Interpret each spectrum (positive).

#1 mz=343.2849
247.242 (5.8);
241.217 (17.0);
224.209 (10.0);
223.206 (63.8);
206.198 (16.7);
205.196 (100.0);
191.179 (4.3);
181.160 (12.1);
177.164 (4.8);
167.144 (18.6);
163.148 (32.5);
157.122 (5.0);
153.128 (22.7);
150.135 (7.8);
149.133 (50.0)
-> The ion is C20H39O4+. Likely class: Fatty Acyls. Estimated probability 1.00. Elutes at 304 s.
Peak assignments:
- m/z 149.133 C11H17+
- m/z 153.128 C10H17O+
- m/z 157.122 C9H17O2+
- m/z 163.148 C12H19+
- m/z 167.144 C11H19O+
- m/z 177.164 C13H21+
- m/z 223.206 C15H27O+
- m/z 247.242 C18H31+ (C2H8O4 lost)

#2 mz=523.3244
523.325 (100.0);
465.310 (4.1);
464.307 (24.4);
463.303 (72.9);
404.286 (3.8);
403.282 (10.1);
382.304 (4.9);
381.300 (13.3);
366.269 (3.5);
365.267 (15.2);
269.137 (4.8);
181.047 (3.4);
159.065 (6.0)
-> [M+Na]+ of C27H48O8; a weak lead is 2,3-diacetyloxypropyl 12-acetyloxyoctadecanoate, CCCCCCC(CCCCCCCCCCC(=O)OCC(COC(C)=O)OC(C)=O)OC(C)=O or something close to it. Estimated probability 0.51. Elutes at 305 s.
Peak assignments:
- m/z 159.065 C7H11O4+
- m/z 181.047 C7H10NaO4+
- m/z 269.137 C14H21O5+
- m/z 381.300 C23H41O4+
- m/z 523.325 precursor
Chance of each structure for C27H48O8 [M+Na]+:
- 2,3-diacetyloxypropyl 12-acetyloxyoctadecanoate, CCCCCCC(CCCCCCCCCCC(=O)OCC(COC(C)=O)OC(C)=O)OC(C)=O (37%)
- 1,3-diacetyloxypropan-2-yl 12-acetyloxyoctadecanoate, CCCCCCC(CCCCCCCCCCC(=O)OC(COC(C)=O)COC(C)=O)OC(C)=O (7%)
- CCCCCCCC(CCCCCCCCCC(=O)OCC(COC(C)=O)OC(C)=O)OC(C)=O (6%)
- 2,3-diacetyloxypropyl 3-acetyloxyoctadecanoate, CCCCCCCCCCCCCCCC(CC(=O)OCC(COC(C)=O)OC(C)=O)OC(C)=O (3%)
- other (47%)

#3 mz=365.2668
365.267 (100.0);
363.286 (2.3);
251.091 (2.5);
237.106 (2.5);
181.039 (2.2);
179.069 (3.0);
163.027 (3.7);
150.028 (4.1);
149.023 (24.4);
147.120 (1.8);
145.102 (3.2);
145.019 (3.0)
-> Best ion formula, uncertain: C20H38NaO4+. This ion alone may not settle the call. Elutes at 307 s.

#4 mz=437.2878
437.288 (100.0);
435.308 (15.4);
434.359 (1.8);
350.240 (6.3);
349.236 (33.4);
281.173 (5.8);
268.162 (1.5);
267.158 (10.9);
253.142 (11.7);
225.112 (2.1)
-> Best ion formula, uncertain: C23H42NaO6+. Estimated probability 0.51. Elutes at 307 s.
Peak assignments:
- m/z 225.112 C12H17O4+
- m/z 253.142 C14H21O4+
- m/z 267.158 C15H23O4+
- m/z 349.236 C21H33O4+ (C2H9NaO2 lost)
- m/z 437.288 precursor

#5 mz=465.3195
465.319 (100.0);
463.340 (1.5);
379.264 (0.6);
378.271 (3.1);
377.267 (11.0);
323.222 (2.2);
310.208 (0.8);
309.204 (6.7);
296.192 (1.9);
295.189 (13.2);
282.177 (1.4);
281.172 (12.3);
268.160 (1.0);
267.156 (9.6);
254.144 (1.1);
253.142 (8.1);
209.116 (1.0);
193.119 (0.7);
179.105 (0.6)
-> Best ion formula, uncertain: C25H46NaO6+. Estimated probability 0.51. Elutes at 313 s.
Peak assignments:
- m/z 193.119 C10H18NaO2+
- m/z 209.116 C12H17O3+
- m/z 253.142 C14H21O4+
- m/z 267.156 C13H24NaO4+
- m/z 281.172 C14H26NaO4+
- m/z 295.189 C17H27O4+
- m/z 323.222 C19H31O4+
- m/z 465.319 precursor

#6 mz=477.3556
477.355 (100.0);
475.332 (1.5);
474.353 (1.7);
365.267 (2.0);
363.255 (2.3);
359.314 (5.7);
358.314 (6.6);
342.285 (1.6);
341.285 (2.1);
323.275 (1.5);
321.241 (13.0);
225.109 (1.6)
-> Best ion formula, uncertain: C29H49O5+. This scan alone may not settle the call. Estimated probability 0.68. Elutes at 319 s.
Peak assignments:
- m/z 321.241 C20H33O3+
- m/z 359.314 C21H43O4+
- m/z 365.267 C22H37O4+
- m/z 477.355 precursor

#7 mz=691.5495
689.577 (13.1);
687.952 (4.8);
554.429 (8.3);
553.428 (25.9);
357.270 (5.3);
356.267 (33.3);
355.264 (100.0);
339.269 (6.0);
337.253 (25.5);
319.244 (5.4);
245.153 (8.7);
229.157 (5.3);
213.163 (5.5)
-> Likely formula C42H74O7 ([M+H]+, ion C42H75O7+). This scan alone may not settle the call. Estimated probability 0.78. Elutes at 319 s.
Peak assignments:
- m/z 213.163 C16H21+
- m/z 245.153 C16H21O2+
- m/z 337.253 C24H33O+
- m/z 339.269 C24H35O+
- m/z 355.264 C24H35O2+
Chance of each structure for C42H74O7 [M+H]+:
- CCCCCCC(O)CCCCCCCCCCC(=O)OC1CCC2(C)C(C1)CC(O)C1C2CC(O)C2(C)C(C(C)CCC(=O)O)CCC12 (in silico) (12%)
- CCCCCCC(CCCCCCCCCCC(=O)O)OC(=O)CCC(C)C1CCC2C3C(O)CC4CC(O)CCC4(C)C3CC(O)C12C (in silico) (3%)
- other (85%)

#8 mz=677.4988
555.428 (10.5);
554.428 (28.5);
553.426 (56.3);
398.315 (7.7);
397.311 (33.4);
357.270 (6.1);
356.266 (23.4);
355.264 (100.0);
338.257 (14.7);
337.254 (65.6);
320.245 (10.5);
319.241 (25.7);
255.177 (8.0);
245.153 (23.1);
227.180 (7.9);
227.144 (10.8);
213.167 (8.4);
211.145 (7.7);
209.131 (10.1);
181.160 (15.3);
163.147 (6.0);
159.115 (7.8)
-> Best ion formula, uncertain: C40H69O8+. This ion alone may not settle the call. Elutes at 320 s.

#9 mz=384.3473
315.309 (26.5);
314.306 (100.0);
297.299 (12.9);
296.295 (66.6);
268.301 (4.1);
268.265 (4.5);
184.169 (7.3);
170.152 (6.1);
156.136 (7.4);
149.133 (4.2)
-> Likely formula C23H45NO3 ([M+H]+, ion C23H46NO3+). Estimated probability 0.79. Elutes at 322 s.
Peak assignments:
- m/z 149.133 C11H17+
- m/z 184.169 C11H22NO+
- m/z 296.295 C19H38NO+ (C4H8O2 lost)
- m/z 314.306 C19H40NO2+ (C4H6O lost)

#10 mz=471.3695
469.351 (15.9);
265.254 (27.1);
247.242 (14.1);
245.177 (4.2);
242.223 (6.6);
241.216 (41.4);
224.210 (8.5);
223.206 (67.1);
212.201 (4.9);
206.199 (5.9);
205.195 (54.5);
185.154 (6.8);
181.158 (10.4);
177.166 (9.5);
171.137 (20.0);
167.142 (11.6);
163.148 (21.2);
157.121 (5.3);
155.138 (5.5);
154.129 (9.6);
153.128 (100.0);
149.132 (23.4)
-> Best ion formula, uncertain: C27H51O6+. Estimated probability 0.59. Elutes at 323 s.
Peak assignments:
- m/z 149.132 C11H17+
- m/z 153.128 C10H17O+
- m/z 163.148 C12H19+
- m/z 167.142 C11H19O+
- m/z 171.137 C10H19O2+
- m/z 181.158 C12H21O+
- m/z 185.154 C11H21O2+
- m/z 205.195 C15H25+
- m/z 241.216 C15H29O2+
- m/z 247.242 C18H31+

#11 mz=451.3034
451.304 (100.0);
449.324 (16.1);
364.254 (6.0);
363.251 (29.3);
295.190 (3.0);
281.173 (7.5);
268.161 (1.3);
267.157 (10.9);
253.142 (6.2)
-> Best ion formula, uncertain: C24H44NaO6+. Estimated probability 0.58. Elutes at 324 s.
Peak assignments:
- m/z 267.157 C13H24NaO4+
- m/z 295.190 C17H27O4+
- m/z 451.304 precursor

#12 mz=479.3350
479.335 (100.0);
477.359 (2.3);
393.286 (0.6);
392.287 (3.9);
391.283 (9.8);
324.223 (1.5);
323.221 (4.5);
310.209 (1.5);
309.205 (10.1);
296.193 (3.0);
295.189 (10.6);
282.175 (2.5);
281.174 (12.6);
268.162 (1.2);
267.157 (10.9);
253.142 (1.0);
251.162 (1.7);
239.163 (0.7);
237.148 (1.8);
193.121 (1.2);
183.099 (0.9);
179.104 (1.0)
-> Best ion formula, uncertain: C26H48NaO6+. Estimated probability 0.51. Elutes at 329 s.
Peak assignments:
- m/z 179.104 C9H16NaO2+
- m/z 183.099 C8H16NaO3+
- m/z 193.121 C12H17O2+
- m/z 237.148 C14H21O3+
- m/z 239.163 C14H23O3+
- m/z 251.162 C13H24NaO3+
- m/z 253.142 C12H22NaO4+
- m/z 267.157 C13H24NaO4+
- m/z 281.174 C16H25O4+
- m/z 295.189 C17H27O4+
- m/z 309.205 C18H29O4+
- m/z 323.221 C19H31O4+
- m/z 479.335 precursor

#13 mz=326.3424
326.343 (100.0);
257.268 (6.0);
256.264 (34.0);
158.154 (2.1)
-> Likely formula C21H43NO ([M+H]+, ion C21H44NO+). Likely class: Fatty Acyls. Estimated probability 1.00. Elutes at 331 s.
Peak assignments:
- m/z 158.154 C9H20NO+
- m/z 256.264 C16H34NO+ (C5H10 lost)
- m/z 326.343 precursor
Chance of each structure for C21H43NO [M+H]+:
- amylamine-C16:0, CCCCCCCCCCCCCCCC(=O)NCCCCC (16%)
- N-(3-methylbutyl)hexadecanamide, CCCCCCCCCCCCCCCC(=O)NCCC(C)C (10%)
- CCCCCCCCCCCCCCCC(=O)NCC(C)CC (in silico) (6%)
- other (68%)

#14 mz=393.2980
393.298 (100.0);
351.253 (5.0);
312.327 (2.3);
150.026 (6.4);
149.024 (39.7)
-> The ion is C22H42NaO4+. This scan alone may not settle the call. Elutes at 342 s.

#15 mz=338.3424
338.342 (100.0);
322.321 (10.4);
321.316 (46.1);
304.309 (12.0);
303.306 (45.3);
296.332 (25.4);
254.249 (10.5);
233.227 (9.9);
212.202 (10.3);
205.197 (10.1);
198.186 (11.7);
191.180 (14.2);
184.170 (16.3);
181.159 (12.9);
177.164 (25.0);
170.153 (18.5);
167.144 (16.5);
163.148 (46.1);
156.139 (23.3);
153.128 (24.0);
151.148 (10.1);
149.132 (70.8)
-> Tentatively the lipid FA 22:1 amide (C22H43NO, [M+H]+). Estimated probability 0.66. Elutes at 344 s.
Peak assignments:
- m/z 149.132 C11H17+
- m/z 151.148 C11H19+
- m/z 153.128 C10H17O+
- m/z 156.139 C9H18NO+
- m/z 163.148 C12H19+
- m/z 170.153 C10H20NO+
- m/z 177.164 C13H21+
- m/z 181.159 C12H21O+
- m/z 198.186 C12H24NO+
- m/z 296.332 C20H42N+ (C2H2O lost)
- m/z 321.316 C22H41O+ (NH3 lost)
- m/z 338.342 precursor

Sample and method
Acquired on: maXis
Preparation in this study: Chemically synthesized acyl ester mixtures; LC-MS/MS on Bruker maXis HD Q-ToF, Kinetex polar C18 column, water/acetonitrile with 0.1% formic acid gradient, positive mode.
Sample: run type: standard; material: synthetic acyl ester mixture with fatty acid C4:0; method: LC-MS/MS, maXis Q-ToF, positive mode
Project: Synthetic mixtures of acyl esters
Tags: acyl esters, lipid
